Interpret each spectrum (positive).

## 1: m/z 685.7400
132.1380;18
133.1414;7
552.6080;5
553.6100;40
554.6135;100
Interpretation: Reads as inorganic or metal-containing ion. This scan alone may not settle the call. Retention time: 67.5 min.

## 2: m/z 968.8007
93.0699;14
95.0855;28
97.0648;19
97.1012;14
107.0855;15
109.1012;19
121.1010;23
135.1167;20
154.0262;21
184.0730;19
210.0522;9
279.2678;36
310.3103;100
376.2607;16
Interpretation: Ion C57H111NO8P+, likely [M+H]+ of C57H110NO8P; structure open. Retention time: 67.5 min.
Peaks:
93.0699 C7H9+
95.0855 C7H11+
97.0648 C6H9O+
97.1012 C7H13+
107.0855 C8H11+
109.1012 C8H13+
121.1010 C9H13+
135.1167 C10H15+
154.0262 C3H9NO4P+
184.0730 C5H15NO4P+
210.0522 C6H13NO5P+
279.2678 C19H35O+
310.3103 C20H40NO+
Structure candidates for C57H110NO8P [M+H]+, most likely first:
CCCCCCCCC=CCCCCCCCC(=O)OC(COC=CCCCCCCCCCCCCCC)COP(=O)(O)OCCNC(=O)CCCCCCCCCCCCCCCCC (10%)
not listed (90%)

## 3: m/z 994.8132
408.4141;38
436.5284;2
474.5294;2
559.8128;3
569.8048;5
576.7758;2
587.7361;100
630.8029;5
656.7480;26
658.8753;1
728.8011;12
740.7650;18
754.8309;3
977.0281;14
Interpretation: Best ion formula, uncertain: C59H113NO8P+. This scan alone may not settle the call. Retention time: 67.7 min.

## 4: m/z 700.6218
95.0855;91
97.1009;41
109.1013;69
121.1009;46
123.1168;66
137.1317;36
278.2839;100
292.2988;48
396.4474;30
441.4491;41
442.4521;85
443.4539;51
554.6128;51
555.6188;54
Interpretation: Fragments with one fitting formula: 137.1317 C10H17+, 123.1168 C9H15+, 121.1009 C9H13+, 109.1013 C8H13+, 97.1009 C7H13+, 95.0855 C7H11+. No confident formula. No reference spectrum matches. Retention time: 67.8 min.

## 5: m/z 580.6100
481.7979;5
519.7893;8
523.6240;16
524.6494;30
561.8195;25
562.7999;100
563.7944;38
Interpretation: Reads as inorganic or metal-containing ion. This scan alone may not settle the call. Retention time: 67.8 min.

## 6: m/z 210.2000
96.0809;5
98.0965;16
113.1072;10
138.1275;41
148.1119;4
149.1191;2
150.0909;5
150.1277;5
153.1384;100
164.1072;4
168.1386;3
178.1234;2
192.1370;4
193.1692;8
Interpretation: No confident formula. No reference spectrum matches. Retention time: 67.8 min.

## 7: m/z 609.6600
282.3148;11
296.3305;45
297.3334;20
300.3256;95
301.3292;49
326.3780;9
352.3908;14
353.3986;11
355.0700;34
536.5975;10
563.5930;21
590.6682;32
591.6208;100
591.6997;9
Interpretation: Reads as inorganic or metal-containing ion. This scan alone may not settle the call. Retention time: 67.8 min.

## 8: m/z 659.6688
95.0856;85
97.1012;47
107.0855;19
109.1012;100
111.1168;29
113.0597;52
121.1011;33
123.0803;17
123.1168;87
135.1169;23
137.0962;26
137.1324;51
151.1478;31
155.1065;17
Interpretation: Formula candidates: C45H87O2+ 0.77. If C45H87O2+: main product ions: 155.1065 C9H15O2+, 151.1478 C11H19+, 137.1324 C10H17+, 137.0962 C9H13O+, 135.1169 C10H15+, 123.1168 C9H15+, 123.0803 C8H11O+, 121.1011 C9H13+, 113.0597 C6H9O2+, 111.1168 C8H15+, 109.1012 C8H13+, 107.0855 C8H11+, 97.1012 C7H13+, 95.0856 C7H11+. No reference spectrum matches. Retention time: 67.9 min.

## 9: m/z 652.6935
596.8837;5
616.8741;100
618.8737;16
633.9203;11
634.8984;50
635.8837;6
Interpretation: Reads as inorganic or metal-containing ion. This scan alone may not settle the call. Retention time: 67.9 min.

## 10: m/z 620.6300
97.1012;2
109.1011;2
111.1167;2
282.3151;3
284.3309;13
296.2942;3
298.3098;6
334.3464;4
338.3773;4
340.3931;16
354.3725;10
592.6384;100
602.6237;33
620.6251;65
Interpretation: Reads as inorganic or metal-containing ion. This scan alone may not settle the call. Retention time: 67.9 min.

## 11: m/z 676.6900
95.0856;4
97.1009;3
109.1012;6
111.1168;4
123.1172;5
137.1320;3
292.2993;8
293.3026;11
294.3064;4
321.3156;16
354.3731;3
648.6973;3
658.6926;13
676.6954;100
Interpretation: Precursor loses CO to 648.6973. Fragments with one fitting formula: 137.1320 C10H17+, 123.1172 C9H15+, 111.1168 C8H15+, 109.1012 C8H13+, 97.1009 C7H13+, 95.0856 C7H11+. No confident formula. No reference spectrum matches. Retention time: 68.0 min.

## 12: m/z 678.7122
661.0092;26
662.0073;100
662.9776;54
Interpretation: Reads as inorganic or metal-containing ion. This scan alone may not settle the call. Retention time: 68.0 min.

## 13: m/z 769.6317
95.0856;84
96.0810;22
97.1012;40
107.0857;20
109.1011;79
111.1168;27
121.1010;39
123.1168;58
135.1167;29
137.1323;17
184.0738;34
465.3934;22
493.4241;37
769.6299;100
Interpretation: Fragments with one fitting formula: 137.1323 C10H17+, 135.1167 C10H15+, 123.1168 C9H15+, 121.1010 C9H13+, 111.1168 C8H15+, 109.1011 C8H13+, 107.0857 C8H11+, 97.1012 C7H13+, 96.0810 C6H10N+, 95.0856 C7H11+. No confident formula. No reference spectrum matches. Retention time: 68.0 min.

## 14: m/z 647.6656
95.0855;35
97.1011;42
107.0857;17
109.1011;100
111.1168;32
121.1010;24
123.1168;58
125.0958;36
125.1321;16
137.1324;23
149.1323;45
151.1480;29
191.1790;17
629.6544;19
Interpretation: Ion C44H87O2+, likely [M+H]+ of C44H86O2; structure open. Retention time: 68.1 min.
Peaks:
95.0855 C7H11+
97.1011 C7H13+
107.0857 C8H11+
109.1011 C8H13+
111.1168 C8H15+
121.1010 C9H13+
123.1168 C9H15+
125.0958 C8H13O+
125.1321 C9H17+
137.1324 C10H17+
149.1323 C11H17+
151.1480 C11H19+
191.1790 C14H23+

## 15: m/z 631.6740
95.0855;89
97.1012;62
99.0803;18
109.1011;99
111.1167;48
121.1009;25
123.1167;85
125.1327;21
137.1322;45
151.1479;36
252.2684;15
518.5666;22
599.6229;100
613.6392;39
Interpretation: Fragments with one fitting formula: 151.1479 C11H19+, 137.1322 C10H17+, 125.1327 C9H17+, 123.1167 C9H15+, 121.1009 C9H13+, 111.1167 C8H15+, 109.1011 C8H13+, 97.1012 C7H13+, 95.0855 C7H11+. No confident formula. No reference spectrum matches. Retention time: 68.1 min.

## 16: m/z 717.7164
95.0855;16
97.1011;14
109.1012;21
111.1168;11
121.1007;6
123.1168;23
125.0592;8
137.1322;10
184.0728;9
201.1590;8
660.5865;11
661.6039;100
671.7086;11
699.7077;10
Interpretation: Precursor loses H2O to 699.7077. Fragments with one fitting formula: 137.1322 C10H17+, 123.1168 C9H15+, 121.1007 C9H13+, 111.1168 C8H15+, 109.1012 C8H13+, 97.1011 C7H13+, 95.0855 C7H11+. No confident formula. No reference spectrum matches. Retention time: 68.1 min.

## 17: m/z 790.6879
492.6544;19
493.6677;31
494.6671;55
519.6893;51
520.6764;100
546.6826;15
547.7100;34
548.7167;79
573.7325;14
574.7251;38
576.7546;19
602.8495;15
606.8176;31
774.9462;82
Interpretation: Composition C49H92NO6+; not identified further. This scan alone may not settle the call. Much of the strong signal is not assigned to this ion. Retention time: 68.1 min.

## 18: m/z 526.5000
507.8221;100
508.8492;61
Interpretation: Reads as inorganic or metal-containing ion. This scan alone may not settle the call. Retention time: 68.2 min.

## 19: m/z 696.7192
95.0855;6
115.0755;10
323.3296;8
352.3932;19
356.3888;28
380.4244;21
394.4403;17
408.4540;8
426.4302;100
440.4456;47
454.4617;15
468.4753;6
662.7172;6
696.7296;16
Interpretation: Fragments with one fitting formula: 95.0855 C7H11+. Formula candidates: C45H94NO3+ 0.45. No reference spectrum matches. Retention time: 68.2 min.

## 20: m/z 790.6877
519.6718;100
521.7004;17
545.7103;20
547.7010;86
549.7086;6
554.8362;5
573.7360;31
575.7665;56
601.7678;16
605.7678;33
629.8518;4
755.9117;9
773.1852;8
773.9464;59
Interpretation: Composition C49H92NO6+; not identified further. This scan alone may not settle the call. Much of the strong signal is not assigned to this ion. Retention time: 68.2 min.

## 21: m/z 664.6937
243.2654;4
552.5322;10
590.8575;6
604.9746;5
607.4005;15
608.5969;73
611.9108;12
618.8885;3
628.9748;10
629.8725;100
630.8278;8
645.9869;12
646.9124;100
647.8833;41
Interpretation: Best ion formula, uncertain: C44H90NO2+. This scan alone may not settle the call. Much of the strong signal is not assigned to this ion. Retention time: 68.2 min.

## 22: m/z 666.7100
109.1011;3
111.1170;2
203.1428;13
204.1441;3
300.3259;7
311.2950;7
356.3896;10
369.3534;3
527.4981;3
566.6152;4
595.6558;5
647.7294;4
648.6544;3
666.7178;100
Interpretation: Formula candidates: C44H92NO2+ 0.53. If C44H92NO2+: peaks explained: 356.3896 C23H50NO+, 311.2950 C20H39O2+, 300.3259 C19H42NO+, 111.1170 C8H15+, 109.1011 C8H13+. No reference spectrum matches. Retention time: 68.2 min.

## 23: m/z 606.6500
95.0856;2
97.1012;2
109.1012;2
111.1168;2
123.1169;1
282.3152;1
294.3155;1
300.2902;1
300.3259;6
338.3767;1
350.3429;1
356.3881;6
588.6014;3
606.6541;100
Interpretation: Fragments with one fitting formula: 123.1169 C9H15+, 111.1168 C8H15+, 109.1012 C8H13+, 97.1012 C7H13+, 95.0856 C7H11+. No confident formula. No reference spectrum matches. Retention time: 68.3 min.

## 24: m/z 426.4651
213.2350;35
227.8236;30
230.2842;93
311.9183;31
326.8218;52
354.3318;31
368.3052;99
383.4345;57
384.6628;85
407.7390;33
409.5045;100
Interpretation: Composition C28H60NO+; not identified further. This scan alone may not settle the call. Much of the strong signal is not assigned to this ion. Retention time: 68.4 min.

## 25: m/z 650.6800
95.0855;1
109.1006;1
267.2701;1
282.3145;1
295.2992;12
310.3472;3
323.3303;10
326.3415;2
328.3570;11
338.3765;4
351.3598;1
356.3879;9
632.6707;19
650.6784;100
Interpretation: Best ion formula, uncertain: C43H88NO2+. This scan alone may not settle the call. Retention time: 68.4 min.
Peaks:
95.0855 C7H11+
109.1006 C8H13+
282.3145 C19H40N+
295.2992 C20H39O+
310.3472 C21H44N+
323.3303 C22H43O+
326.3415 C21H44NO+
328.3570 C21H46NO+
338.3765 C23H48N+
351.3598 C24H47O+
356.3879 C23H50NO+
632.6707 C43H86NO+ (loss of H2O)
650.6784 C43H88NO2+ precursor

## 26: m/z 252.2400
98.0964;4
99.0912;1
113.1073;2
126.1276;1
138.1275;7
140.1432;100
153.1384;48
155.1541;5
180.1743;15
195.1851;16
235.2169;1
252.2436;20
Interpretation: No confident formula. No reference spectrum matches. Retention time: 68.4 min.

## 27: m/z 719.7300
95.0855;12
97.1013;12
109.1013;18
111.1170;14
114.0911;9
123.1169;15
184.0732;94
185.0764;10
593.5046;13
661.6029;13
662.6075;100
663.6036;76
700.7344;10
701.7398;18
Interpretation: Fragments with one fitting formula: 123.1169 C9H15+, 111.1170 C8H15+, 109.1013 C8H13+, 97.1013 C7H13+, 95.0855 C7H11+. No confident formula. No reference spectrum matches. Retention time: 68.5 min.

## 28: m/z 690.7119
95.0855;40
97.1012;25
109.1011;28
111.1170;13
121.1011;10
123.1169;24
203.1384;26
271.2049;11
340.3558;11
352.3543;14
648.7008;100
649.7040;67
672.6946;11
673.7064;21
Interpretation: Precursor loses C2H2O to 648.7008. Fragments with one fitting formula: 123.1169 C9H15+, 121.1011 C9H13+, 111.1170 C8H15+, 109.1011 C8H13+, 97.1012 C7H13+, 95.0855 C7H11+. No confident formula. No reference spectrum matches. Retention time: 68.5 min.

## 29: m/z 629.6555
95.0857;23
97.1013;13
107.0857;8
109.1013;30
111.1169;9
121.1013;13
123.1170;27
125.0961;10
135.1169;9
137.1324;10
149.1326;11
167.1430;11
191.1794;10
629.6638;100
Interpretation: Best ion formula, uncertain: C44H85O+. Retention time: 68.5 min.
Peaks:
95.0857 C7H11+
97.1013 C7H13+
107.0857 C8H11+
109.1013 C8H13+
111.1169 C8H15+
121.1013 C9H13+
123.1170 C9H15+
125.0961 C8H13O+
135.1169 C10H15+
137.1324 C10H17+
149.1326 C11H17+
167.1430 C11H19O+
191.1794 C14H23+
629.6638 C44H85O+ precursor

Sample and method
Organism: Homo sapiens
Instrument: LTQ Orbitrap Velos
Material: primary human airway epithelial cells
Time: 36 h
Method: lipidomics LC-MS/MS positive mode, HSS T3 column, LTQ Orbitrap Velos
Treatment: icMERS-CoV infection
Project: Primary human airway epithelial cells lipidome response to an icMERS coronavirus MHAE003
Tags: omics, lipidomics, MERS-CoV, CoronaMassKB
